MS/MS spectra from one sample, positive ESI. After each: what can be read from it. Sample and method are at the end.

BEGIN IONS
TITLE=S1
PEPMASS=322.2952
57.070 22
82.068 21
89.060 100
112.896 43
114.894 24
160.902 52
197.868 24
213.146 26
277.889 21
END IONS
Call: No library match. No formula scored well. Retention time: 634 s. Collision energy 35.

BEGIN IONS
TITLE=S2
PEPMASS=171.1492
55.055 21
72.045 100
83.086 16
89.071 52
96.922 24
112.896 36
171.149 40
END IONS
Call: Tentatively 3-Cyclohexyl-1,1-dimethylurea, CN(C)C(=O)NC1CCCCC1 (C9H18N2O, [M+H]+). Retention time: 635 s. Collision energy 35.
Chance of each structure for C9H18N2O [M+H]+: 3-Cyclohexyl-1,1-dimethylurea, CN(C)C(=O)NC1CCCCC1: 0.59 | N,N,4,4,6-pentamethyl-5,6-dihydro-1,3-oxazin-2-amine, CC1CC(C)(C)N=C(N(C)C)O1: 0.05 | something else: 0.36
Peak assignments: 171.149: C9H19N2O+ precursor | 89.071: C3H9N2O+ (C6H10 lost) | 83.086: C6H11+ (C3H8N2O lost) | 72.045: C3H6NO+ (C6H13N lost) | 55.055: C4H7+ (C5H12N2O lost)

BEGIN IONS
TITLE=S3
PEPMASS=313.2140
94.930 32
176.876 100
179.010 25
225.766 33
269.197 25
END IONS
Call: Composition C16H34KO3+; not identified further. This ion alone may not settle the call. Some main peaks are unassigned, so the spectrum may be mixed. Retention time: 635 s. Collision energy 35.

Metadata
Organism: Vibrio cholerae
Instrument: Thermo Fusion Orbitrap
Study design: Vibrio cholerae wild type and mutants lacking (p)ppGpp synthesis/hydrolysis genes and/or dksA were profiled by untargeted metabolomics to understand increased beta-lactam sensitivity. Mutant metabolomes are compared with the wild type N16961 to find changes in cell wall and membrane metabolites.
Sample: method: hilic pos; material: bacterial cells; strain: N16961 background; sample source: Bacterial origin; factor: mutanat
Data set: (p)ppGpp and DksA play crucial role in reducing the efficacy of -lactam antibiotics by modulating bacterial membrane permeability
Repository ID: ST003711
